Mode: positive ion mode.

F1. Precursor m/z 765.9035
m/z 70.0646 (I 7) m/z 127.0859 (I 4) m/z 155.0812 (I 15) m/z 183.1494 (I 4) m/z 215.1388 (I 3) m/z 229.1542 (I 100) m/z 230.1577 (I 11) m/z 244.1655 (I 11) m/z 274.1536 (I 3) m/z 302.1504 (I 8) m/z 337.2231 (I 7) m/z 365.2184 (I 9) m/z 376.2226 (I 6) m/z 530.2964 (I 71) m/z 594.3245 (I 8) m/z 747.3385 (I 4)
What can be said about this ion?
Small ions: 155.0812 C7H11N2O2+, 70.0646 C4H8N+. No confident formula. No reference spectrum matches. tR 5.6 min.

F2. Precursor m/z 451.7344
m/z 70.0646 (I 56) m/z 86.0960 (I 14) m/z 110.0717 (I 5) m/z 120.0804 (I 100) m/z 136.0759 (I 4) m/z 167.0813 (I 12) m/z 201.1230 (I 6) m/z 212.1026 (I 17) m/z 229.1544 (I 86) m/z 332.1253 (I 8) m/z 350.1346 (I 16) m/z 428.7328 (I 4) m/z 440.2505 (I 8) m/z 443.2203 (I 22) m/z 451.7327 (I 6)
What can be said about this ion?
Small ions: 167.0813 C8H11N2O2+, 120.0804 C8H10N+, 86.0960 C5H12N+, 70.0646 C4H8N+. No confident formula. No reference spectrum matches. tR 5.6 min.

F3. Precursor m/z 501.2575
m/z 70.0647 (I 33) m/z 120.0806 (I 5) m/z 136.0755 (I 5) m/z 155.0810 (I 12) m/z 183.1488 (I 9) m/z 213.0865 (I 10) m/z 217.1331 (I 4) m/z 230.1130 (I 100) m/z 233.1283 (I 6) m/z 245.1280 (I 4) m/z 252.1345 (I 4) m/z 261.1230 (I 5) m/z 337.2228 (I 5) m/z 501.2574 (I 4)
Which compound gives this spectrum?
Small ions: 155.0810 C7H11N2O2+, 136.0755 C8H10NO+, 70.0647 C4H8N+. No confident formula. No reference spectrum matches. tR 5.6 min.

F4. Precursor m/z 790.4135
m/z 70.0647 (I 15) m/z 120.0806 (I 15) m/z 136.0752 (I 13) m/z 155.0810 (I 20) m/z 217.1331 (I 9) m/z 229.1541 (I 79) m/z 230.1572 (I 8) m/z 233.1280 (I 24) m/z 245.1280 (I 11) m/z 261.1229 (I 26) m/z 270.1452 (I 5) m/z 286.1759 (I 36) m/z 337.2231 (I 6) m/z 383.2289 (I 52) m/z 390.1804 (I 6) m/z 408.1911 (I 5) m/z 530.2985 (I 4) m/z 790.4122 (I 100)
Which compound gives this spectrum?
Likely CCC(C)C(NC(=O)C1CCCN1C(=O)CNC(=O)C1CCCN1C(=O)C(Cc1ccccc1)NC(=O)C1CCCN1C(=O)C(N)Cc1ccc(O)cc1)C(=O)O or a close isomer (C41H55N7O9, [M+H]+). tR 5.6 min.
Chance of each structure for C41H55N7O9 [M+H]+: CCC(C)C(NC(=O)C1CCCN1C(=O)CNC(=O)C1CCCN1C(=O)C(Cc1ccccc1)NC(=O)C1CCCN1C(=O)C(N)Cc1ccc(O)cc1)C(=O)O 0.73; something else 0.27
Fragment ions: 790.4122: C41H56N7O9+ (precursor); 390.1804: C23H24N3O3+; 383.2289: C18H31N4O5+; 337.2231: C17H29N4O3+; 286.1759: C13H24N3O4+; 261.1229: C14H17N2O3+; 245.1280: C14H17N2O2+; 233.1280: C13H17N2O2+; 229.1541: C11H21N2O3+; 217.1331: C13H17N2O+; 155.0810: C7H11N2O2+; 136.0752: C8H10NO+; 120.0806: C8H10N+; 70.0647: C4H8N+

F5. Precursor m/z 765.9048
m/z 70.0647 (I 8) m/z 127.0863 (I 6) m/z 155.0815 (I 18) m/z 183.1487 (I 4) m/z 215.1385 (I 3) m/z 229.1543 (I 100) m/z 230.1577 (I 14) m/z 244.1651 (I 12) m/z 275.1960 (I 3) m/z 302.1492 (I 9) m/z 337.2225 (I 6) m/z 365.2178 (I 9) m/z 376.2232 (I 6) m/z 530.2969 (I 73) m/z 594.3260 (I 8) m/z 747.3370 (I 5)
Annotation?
Small ions: 155.0815 C7H11N2O2+, 127.0863 C6H11N2O+, 70.0647 C4H8N+. No confident formula. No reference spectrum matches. tR 5.6 min.

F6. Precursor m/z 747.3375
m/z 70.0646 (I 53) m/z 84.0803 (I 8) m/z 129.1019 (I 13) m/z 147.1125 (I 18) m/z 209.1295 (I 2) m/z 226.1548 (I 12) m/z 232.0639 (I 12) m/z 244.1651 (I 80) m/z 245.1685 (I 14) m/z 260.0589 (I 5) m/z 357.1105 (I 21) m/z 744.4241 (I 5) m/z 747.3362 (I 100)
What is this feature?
Small ions: 147.1125 C6H15N2O2+, 129.1019 C6H13N2O+, 84.0803 C5H10N+, 70.0646 C4H8N+. No confident formula. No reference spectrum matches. tR 5.7 min.

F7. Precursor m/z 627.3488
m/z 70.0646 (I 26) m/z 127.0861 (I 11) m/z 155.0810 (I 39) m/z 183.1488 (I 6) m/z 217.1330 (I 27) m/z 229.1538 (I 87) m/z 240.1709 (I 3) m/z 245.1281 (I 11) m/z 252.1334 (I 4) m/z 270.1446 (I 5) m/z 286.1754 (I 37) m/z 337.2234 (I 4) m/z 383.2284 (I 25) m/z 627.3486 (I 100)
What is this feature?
Likely Isoleucine, L-prolyl-phenylalanyl-prolylglycyl-prolyl-, CCC(C)C(NC(=O)C1CCCN1C(=O)CNC(=O)C1CCCN1C(=O)C(Cc1ccccc1)NC(=O)C1CCCN1)C(=O)O or a close isomer (C32H46N6O7, [M+H]+). Likely class: Polypeptides. tR 5.7 min.
Chance of each structure for C32H46N6O7 [M+H]+: Isoleucine, L-prolyl-phenylalanyl-prolylglycyl-prolyl-, CCC(C)C(NC(=O)C1CCCN1C(=O)CNC(=O)C1CCCN1C(=O)C(Cc1ccccc1)NC(=O)C1CCCN1)C(=O)O 0.71; CC(C)CC(NC(=O)C1CCCN1C(=O)CNC(=O)C1CCCN1C(=O)C(Cc1ccccc1)NC(=O)C1CCCN1)C(=O)O (in silico) 0.03; something else 0.26
Fragment ions: 627.3486: C32H47N6O7+ (precursor); 383.2284: C18H31N4O5+; 337.2234: C17H29N4O3+; 286.1754: C13H24N3O4+; 270.1446: C12H20N3O4+; 252.1334: C12H18N3O3+; 245.1281: C14H17N2O2+; 229.1538: C11H21N2O3+; 217.1330: C13H17N2O+; 183.1488: C10H19N2O+; 155.0810: C7H11N2O2+; 127.0861: C6H11N2O+; 70.0646: C4H8N+

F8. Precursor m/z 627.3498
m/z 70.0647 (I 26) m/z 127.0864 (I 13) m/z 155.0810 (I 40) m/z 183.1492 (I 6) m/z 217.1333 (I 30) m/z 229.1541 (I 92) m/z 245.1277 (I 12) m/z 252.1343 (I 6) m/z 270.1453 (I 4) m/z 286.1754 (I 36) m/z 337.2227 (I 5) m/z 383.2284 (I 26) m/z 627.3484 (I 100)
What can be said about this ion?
Likely Isoleucine, L-prolyl-phenylalanyl-prolylglycyl-prolyl-, CCC(C)C(NC(=O)C1CCCN1C(=O)CNC(=O)C1CCCN1C(=O)C(Cc1ccccc1)NC(=O)C1CCCN1)C(=O)O or a close isomer (C32H46N6O7, [M+H]+). Likely class: Polypeptides. tR 5.7 min.
Chance of each structure for C32H46N6O7 [M+H]+: Isoleucine, L-prolyl-phenylalanyl-prolylglycyl-prolyl-, CCC(C)C(NC(=O)C1CCCN1C(=O)CNC(=O)C1CCCN1C(=O)C(Cc1ccccc1)NC(=O)C1CCCN1)C(=O)O 0.71; CC(C)CC(NC(=O)C1CCCN1C(=O)CNC(=O)C1CCCN1C(=O)C(Cc1ccccc1)NC(=O)C1CCCN1)C(=O)O (in silico) 0.03; something else 0.26
Fragment ions: 627.3484: C32H47N6O7+ (precursor); 383.2284: C18H31N4O5+; 286.1754: C13H24N3O4+; 270.1453: C12H20N3O4+; 252.1343: C12H18N3O3+; 245.1277: C14H17N2O2+; 229.1541: C11H21N2O3+; 217.1333: C13H17N2O+; 183.1492: C10H19N2O+; 155.0810: C7H11N2O2+; 127.0864: C6H11N2O+; 70.0647: C4H8N+

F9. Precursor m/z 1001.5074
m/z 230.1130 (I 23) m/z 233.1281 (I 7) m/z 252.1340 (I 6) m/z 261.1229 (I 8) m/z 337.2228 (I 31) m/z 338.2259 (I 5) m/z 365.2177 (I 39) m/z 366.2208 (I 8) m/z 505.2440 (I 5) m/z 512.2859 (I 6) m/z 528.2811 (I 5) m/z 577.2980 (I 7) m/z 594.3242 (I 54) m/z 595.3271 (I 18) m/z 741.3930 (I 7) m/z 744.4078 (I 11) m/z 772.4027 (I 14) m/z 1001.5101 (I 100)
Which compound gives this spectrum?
[M+H]+ of C50H68N10O12; a weak lead is CCC(C)C(NC(=O)C1CCCN1C(=O)CNC(=O)C1CCCN1C(=O)C(Cc1ccccc1)NC(=O)C1CCCN1C(=O)C(N)Cc1ccc(O)cc1)C(=O)N1CCCC1C(=O)NC(CC(N)=O)C(=O)O or something close to it. Likely class: Carboxylic acids and derivatives. tR 5.7 min.
Chance of each structure for C50H68N10O12 [M+H]+: CCC(C)C(NC(=O)C1CCCN1C(=O)CNC(=O)C1CCCN1C(=O)C(Cc1ccccc1)NC(=O)C1CCCN1C(=O)C(N)Cc1ccc(O)cc1)C(=O)N1CCCC1C(=O)NC(CC(N)=O)C(=O)O 0.38; something else 0.62
Fragment ions: 1001.5101: C50H69N10O12+ (precursor); 261.1229: C14H17N2O3+; 252.1340: C12H18N3O3+; 233.1281: C13H17N2O2+; 230.1130: C9H16N3O4+

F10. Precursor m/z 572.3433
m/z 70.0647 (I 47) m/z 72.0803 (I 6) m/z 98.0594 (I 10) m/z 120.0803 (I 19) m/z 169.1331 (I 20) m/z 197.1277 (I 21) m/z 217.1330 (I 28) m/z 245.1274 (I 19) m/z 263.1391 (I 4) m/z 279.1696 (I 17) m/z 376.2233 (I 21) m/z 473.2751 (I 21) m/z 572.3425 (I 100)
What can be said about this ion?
[M+H]+ of C30H45N5O6; a weak lead is CC(C)CC(NC(=O)C(Cc1ccccc1)NC(=O)C1CCCN1C(=O)C1CCCN1C(=O)C(N)C(C)C)C(=O)O or something close to it. Likely class: Polypeptides. tR 5.7 min.
Chance of each structure for C30H45N5O6 [M+H]+: CC(C)CC(NC(=O)C(Cc1ccccc1)NC(=O)C1CCCN1C(=O)C1CCCN1C(=O)C(N)C(C)C)C(=O)O 0.61; something else 0.39
Fragment ions: 572.3425: C30H46N5O6+ (precursor); 473.2751: C25H37N4O5+; 376.2233: C20H30N3O4+; 279.1696: C15H23N2O3+; 263.1391: C14H19N2O3+; 245.1274: C14H17N2O2+; 217.1330: C13H17N2O+; 197.1277: C10H17N2O2+; 169.1331: C9H17N2O+; 120.0803: C8H10N+; 98.0594: C5H8NO+; 72.0803: C4H10N+; 70.0647: C4H8N+

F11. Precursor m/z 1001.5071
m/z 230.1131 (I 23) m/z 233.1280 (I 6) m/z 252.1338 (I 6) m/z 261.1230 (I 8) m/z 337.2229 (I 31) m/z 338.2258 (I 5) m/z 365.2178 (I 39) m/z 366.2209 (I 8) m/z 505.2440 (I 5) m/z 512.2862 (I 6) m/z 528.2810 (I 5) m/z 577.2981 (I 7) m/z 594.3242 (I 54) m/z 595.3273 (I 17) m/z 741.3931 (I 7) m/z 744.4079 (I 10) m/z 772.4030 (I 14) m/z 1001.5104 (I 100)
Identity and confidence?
[M+H]+ of C50H68N10O12; a weak lead is CCC(C)C(NC(=O)C1CCCN1C(=O)CNC(=O)C1CCCN1C(=O)C(Cc1ccccc1)NC(=O)C1CCCN1C(=O)C(N)Cc1ccc(O)cc1)C(=O)N1CCCC1C(=O)NC(CC(N)=O)C(=O)O or something close to it. Likely class: Carboxylic acids and derivatives. tR 5.8 min.
Chance of each structure for C50H68N10O12 [M+H]+: CCC(C)C(NC(=O)C1CCCN1C(=O)CNC(=O)C1CCCN1C(=O)C(Cc1ccccc1)NC(=O)C1CCCN1C(=O)C(N)Cc1ccc(O)cc1)C(=O)N1CCCC1C(=O)NC(CC(N)=O)C(=O)O 0.38; something else 0.62
Fragment ions: 1001.5104: C50H69N10O12+ (precursor); 261.1230: C14H17N2O3+; 252.1338: C12H18N3O3+; 233.1280: C13H17N2O2+; 230.1131: C9H16N3O4+

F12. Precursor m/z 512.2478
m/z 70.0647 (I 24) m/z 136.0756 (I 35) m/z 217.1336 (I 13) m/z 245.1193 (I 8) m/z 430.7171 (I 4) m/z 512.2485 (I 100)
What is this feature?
Small ions: 136.0756 C8H10NO+, 70.0647 C4H8N+. No confident formula. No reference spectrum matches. tR 5.8 min.

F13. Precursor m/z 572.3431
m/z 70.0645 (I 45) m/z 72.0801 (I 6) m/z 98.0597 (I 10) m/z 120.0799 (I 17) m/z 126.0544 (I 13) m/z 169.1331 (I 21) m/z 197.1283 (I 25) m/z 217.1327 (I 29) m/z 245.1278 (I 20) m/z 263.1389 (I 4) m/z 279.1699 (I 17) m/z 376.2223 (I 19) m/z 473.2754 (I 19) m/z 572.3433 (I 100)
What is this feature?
[M+H]+ of C30H45N5O6; a weak lead is CC(C)CC(NC(=O)C(Cc1ccccc1)NC(=O)C1CCCN1C(=O)C1CCCN1C(=O)C(N)C(C)C)C(=O)O or something close to it. Likely class: Polypeptides. tR 5.8 min.
Chance of each structure for C30H45N5O6 [M+H]+: CC(C)CC(NC(=O)C(Cc1ccccc1)NC(=O)C1CCCN1C(=O)C1CCCN1C(=O)C(N)C(C)C)C(=O)O 0.61; something else 0.39
Fragment ions: 572.3433: C30H46N5O6+ (precursor); 473.2754: C25H37N4O5+; 376.2223: C20H30N3O4+; 279.1699: C15H23N2O3+; 263.1389: C14H19N2O3+; 245.1278: C14H17N2O2+; 217.1327: C13H17N2O+; 197.1283: C10H17N2O2+; 169.1331: C9H17N2O+; 126.0544: C6H8NO2+; 120.0799: C8H10N+; 98.0597: C5H8NO+; 72.0801: C4H10N+; 70.0645: C4H8N+

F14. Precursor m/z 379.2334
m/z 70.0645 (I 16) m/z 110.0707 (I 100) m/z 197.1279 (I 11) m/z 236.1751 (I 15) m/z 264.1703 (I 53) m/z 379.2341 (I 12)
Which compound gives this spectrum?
C19H31N4O4+; most likely C19H30N4O4 as [M+H]+. No structure assigned. Likely class: Carboxylic acids and derivatives. tR 5.8 min.
Chance of each structure for C19H30N4O4 [M+H]+: CCCCCCCC(=O)NC(Cc1cnc[nH]1)C(=O)N1CCCC1C(=O)O (in silico) 0.19; something else 0.81
Fragment ions: 379.2341: C19H31N4O4+ (precursor); 264.1703: C14H22N3O2+; 236.1751: C13H22N3O+; 197.1279: C10H17N2O2+; 110.0707: C5H8N3+; 70.0645: C4H8N+

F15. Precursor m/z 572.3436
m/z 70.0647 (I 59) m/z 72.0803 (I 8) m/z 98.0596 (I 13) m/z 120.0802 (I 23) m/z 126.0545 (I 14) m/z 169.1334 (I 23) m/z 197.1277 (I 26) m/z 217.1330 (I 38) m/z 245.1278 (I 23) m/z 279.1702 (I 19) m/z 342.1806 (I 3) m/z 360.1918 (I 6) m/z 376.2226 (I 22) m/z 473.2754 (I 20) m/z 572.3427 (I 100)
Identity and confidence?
[M+H]+ of C30H45N5O6; a weak lead is CC(C)CC(NC(=O)C(Cc1ccccc1)NC(=O)C1CCCN1C(=O)C1CCCN1C(=O)C(N)C(C)C)C(=O)O or something close to it. Likely class: Polypeptides. tR 5.8 min.
Chance of each structure for C30H45N5O6 [M+H]+: CC(C)CC(NC(=O)C(Cc1ccccc1)NC(=O)C1CCCN1C(=O)C1CCCN1C(=O)C(N)C(C)C)C(=O)O 0.62; something else 0.38
Fragment ions: 572.3427: C30H46N5O6+ (precursor); 473.2754: C25H37N4O5+; 376.2226: C20H30N3O4+; 360.1918: C19H26N3O4+; 342.1806: C19H24N3O3+; 279.1702: C15H23N2O3+; 245.1278: C14H17N2O2+; 217.1330: C13H17N2O+; 197.1277: C10H17N2O2+; 169.1334: C9H17N2O+; 126.0545: C6H8NO2+; 120.0802: C8H10N+; 98.0596: C5H8NO+; 72.0803: C4H10N+; 70.0647: C4H8N+

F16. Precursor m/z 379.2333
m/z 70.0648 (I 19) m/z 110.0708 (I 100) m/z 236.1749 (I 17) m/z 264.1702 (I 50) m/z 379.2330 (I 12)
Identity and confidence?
C19H31N4O4+; most likely C19H30N4O4 as [M+H]+. No structure assigned. Likely class: Carboxylic acids and derivatives. tR 5.8 min.
Chance of each structure for C19H30N4O4 [M+H]+: CCCCCCCC(=O)NC(Cc1cnc[nH]1)C(=O)N1CCCC1C(=O)O (in silico) 0.19; something else 0.81
Fragment ions: 379.2330: C19H31N4O4+ (precursor); 264.1702: C14H22N3O2+; 236.1749: C13H22N3O+; 110.0708: C5H8N3+; 70.0648: C4H8N+

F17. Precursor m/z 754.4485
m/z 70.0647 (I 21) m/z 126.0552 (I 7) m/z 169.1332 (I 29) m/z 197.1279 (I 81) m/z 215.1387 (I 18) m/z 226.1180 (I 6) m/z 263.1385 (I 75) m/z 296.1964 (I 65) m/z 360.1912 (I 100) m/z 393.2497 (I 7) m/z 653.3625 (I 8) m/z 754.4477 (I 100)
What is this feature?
C39H60N7O8+; most likely C39H59N7O8 as [M+H]+. No structure assigned. Likely class: Polypeptides. tR 5.8 min.
Chance of each structure for C39H59N7O8 [M+H]+: CC(C)C(N)C(=O)N1CCCC1C(=O)NC(C(=O)NC(C(=O)N1CCCC1C(=O)N1CCCC1C(=O)NC(Cc1ccccc1)C(=O)O)C(C)C)C(C)C (in silico) 0.12; something else 0.88
Fragment ions: 754.4477: C39H60N7O8+ (precursor); 653.3625: C34H49N6O7+; 393.2497: C20H33N4O4+; 360.1912: C19H26N3O4+; 296.1964: C15H26N3O3+; 263.1385: C14H19N2O3+; 226.1180: C10H16N3O3+; 215.1387: C10H19N2O3+; 197.1279: C10H17N2O2+; 169.1332: C9H17N2O+; 126.0552: C6H8NO2+; 70.0647: C4H8N+

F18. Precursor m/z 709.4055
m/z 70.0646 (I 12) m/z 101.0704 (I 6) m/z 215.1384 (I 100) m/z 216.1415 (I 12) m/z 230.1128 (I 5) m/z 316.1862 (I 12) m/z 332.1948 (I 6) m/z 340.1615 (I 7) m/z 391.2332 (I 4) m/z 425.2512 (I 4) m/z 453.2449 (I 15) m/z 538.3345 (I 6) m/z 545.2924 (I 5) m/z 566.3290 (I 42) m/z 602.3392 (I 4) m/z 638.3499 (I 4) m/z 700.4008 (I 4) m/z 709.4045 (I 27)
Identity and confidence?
Small ions: 101.0704 C4H9N2O+, 70.0646 C4H8N+. No confident formula. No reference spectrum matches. tR 5.8 min.

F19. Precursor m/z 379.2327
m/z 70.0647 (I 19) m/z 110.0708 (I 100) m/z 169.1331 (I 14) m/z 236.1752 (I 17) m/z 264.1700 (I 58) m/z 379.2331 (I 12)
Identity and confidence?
C19H31N4O4+; most likely C19H30N4O4 as [M+H]+. No structure assigned. Likely class: Carboxylic acids and derivatives. tR 5.8 min.
Chance of each structure for C19H30N4O4 [M+H]+: CCCCCCCC(=O)NC(Cc1cnc[nH]1)C(=O)N1CCCC1C(=O)O (in silico) 0.19; something else 0.81
Fragment ions: 379.2331: C19H31N4O4+ (precursor); 264.1700: C14H22N3O2+; 236.1752: C13H22N3O+; 169.1331: C9H17N2O+; 110.0708: C5H8N3+; 70.0647: C4H8N+

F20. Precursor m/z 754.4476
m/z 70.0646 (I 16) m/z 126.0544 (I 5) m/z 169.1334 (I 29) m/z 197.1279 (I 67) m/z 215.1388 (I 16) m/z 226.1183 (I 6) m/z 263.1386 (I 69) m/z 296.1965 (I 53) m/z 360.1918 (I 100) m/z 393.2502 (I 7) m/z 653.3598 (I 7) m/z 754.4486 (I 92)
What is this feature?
C39H60N7O8+; most likely C39H59N7O8 as [M+H]+. No structure assigned. Likely class: Polypeptides. tR 5.8 min.
Chance of each structure for C39H59N7O8 [M+H]+: CC(C)C(N)C(=O)N1CCCC1C(=O)NC(C(=O)NC(C(=O)N1CCCC1C(=O)N1CCCC1C(=O)NC(Cc1ccccc1)C(=O)O)C(C)C)C(C)C (in silico) 0.12; something else 0.88
Fragment ions: 754.4486: C39H60N7O8+ (precursor); 393.2502: C20H33N4O4+; 296.1965: C15H26N3O3+; 263.1386: C14H19N2O3+; 226.1183: C10H16N3O3+; 215.1388: C10H19N2O3+; 197.1279: C10H17N2O2+; 169.1334: C9H17N2O+; 126.0544: C6H8NO2+; 70.0646: C4H8N+

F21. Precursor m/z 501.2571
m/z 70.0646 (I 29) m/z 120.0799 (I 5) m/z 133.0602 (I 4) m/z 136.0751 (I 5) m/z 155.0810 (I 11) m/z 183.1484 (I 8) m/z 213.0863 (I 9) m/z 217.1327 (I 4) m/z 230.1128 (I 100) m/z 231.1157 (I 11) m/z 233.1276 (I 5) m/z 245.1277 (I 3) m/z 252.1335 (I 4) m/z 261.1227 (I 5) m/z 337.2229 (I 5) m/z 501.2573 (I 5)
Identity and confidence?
Small ions: 155.0810 C7H11N2O2+, 70.0646 C4H8N+. No confident formula. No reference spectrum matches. tR 5.8 min.

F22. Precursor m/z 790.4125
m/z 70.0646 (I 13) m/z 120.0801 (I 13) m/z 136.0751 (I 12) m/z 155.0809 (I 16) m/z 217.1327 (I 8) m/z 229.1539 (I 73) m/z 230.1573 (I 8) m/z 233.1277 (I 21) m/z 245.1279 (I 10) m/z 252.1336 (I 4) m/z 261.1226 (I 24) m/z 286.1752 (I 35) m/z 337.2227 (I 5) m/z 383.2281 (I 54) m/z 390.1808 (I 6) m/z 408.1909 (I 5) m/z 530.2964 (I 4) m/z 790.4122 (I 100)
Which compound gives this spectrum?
Likely CCC(C)C(NC(=O)C1CCCN1C(=O)CNC(=O)C1CCCN1C(=O)C(Cc1ccccc1)NC(=O)C1CCCN1C(=O)C(N)Cc1ccc(O)cc1)C(=O)O or a close isomer (C41H55N7O9, [M+H]+). tR 5.8 min.
Chance of each structure for C41H55N7O9 [M+H]+: CCC(C)C(NC(=O)C1CCCN1C(=O)CNC(=O)C1CCCN1C(=O)C(Cc1ccccc1)NC(=O)C1CCCN1C(=O)C(N)Cc1ccc(O)cc1)C(=O)O 0.73; something else 0.27
Fragment ions: 790.4122: C41H56N7O9+ (precursor); 530.2964: C27H40N5O6+; 408.1909: C23H26N3O4+; 390.1808: C23H24N3O3+; 286.1752: C13H24N3O4+; 261.1226: C14H17N2O3+; 252.1336: C12H18N3O3+; 245.1279: C14H17N2O2+; 233.1277: C13H17N2O2+; 229.1539: C11H21N2O3+; 217.1327: C13H17N2O+; 155.0809: C7H11N2O2+; 136.0751: C8H10NO+; 120.0801: C8H10N+; 70.0646: C4H8N+

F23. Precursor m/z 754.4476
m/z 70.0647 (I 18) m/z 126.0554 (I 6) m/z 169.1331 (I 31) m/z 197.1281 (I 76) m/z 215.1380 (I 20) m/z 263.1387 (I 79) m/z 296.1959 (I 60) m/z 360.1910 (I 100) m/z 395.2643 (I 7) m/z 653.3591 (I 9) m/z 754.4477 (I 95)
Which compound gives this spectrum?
C39H60N7O8+; most likely C39H59N7O8 as [M+H]+. No structure assigned. Likely class: Polypeptides. tR 5.8 min.
Chance of each structure for C39H59N7O8 [M+H]+: CC(C)C(N)C(=O)N1CCCC1C(=O)NC(C(=O)NC(C(=O)N1CCCC1C(=O)N1CCCC1C(=O)NC(Cc1ccccc1)C(=O)O)C(C)C)C(C)C (in silico) 0.12; something else 0.88
Fragment ions: 754.4477: C39H60N7O8+ (precursor); 360.1910: C19H26N3O4+; 296.1959: C15H26N3O3+; 263.1387: C14H19N2O3+; 215.1380: C10H19N2O3+; 197.1281: C10H17N2O2+; 169.1331: C9H17N2O+; 126.0554: C6H8NO2+; 70.0647: C4H8N+

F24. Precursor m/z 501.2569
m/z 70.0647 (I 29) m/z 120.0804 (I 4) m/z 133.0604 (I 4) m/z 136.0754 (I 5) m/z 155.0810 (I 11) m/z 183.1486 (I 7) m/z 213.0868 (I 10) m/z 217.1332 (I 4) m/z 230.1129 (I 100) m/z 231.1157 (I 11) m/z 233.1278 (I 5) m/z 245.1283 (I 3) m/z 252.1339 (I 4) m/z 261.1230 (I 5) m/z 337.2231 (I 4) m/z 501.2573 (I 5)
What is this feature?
Small ions: 155.0810 C7H11N2O2+, 136.0754 C8H10NO+, 70.0647 C4H8N+. No confident formula. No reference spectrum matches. tR 5.9 min.

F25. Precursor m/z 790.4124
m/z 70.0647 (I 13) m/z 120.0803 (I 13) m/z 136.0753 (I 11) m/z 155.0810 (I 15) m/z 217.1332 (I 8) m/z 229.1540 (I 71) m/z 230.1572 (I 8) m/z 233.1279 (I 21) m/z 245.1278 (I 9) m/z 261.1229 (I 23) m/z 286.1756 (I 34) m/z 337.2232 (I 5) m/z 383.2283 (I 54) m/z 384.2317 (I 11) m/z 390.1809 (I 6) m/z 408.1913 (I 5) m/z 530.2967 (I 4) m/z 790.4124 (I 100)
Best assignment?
Likely CCC(C)C(NC(=O)C1CCCN1C(=O)CNC(=O)C1CCCN1C(=O)C(Cc1ccccc1)NC(=O)C1CCCN1C(=O)C(N)Cc1ccc(O)cc1)C(=O)O or a close isomer (C41H55N7O9, [M+H]+). tR 5.9 min.
Chance of each structure for C41H55N7O9 [M+H]+: CCC(C)C(NC(=O)C1CCCN1C(=O)CNC(=O)C1CCCN1C(=O)C(Cc1ccccc1)NC(=O)C1CCCN1C(=O)C(N)Cc1ccc(O)cc1)C(=O)O 0.73; something else 0.27
Fragment ions: 790.4124: C41H56N7O9+ (precursor); 530.2967: C27H40N5O6+; 390.1809: C23H24N3O3+; 337.2232: C17H29N4O3+; 286.1756: C13H24N3O4+; 261.1229: C14H17N2O3+; 245.1278: C14H17N2O2+; 233.1279: C13H17N2O2+; 229.1540: C11H21N2O3+; 217.1332: C13H17N2O+; 155.0810: C7H11N2O2+; 136.0753: C8H10NO+; 120.0803: C8H10N+; 70.0647: C4H8N+

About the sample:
Species: Burkholderia cenocepacia
Acquired on: impact II
Extract: C18 solid-phase extraction
Medium: LB
Dose: 30 uM
Strain: K56-2
Time: 24 h
Project: Burkholderia trimethoprim SCFM2vsLB
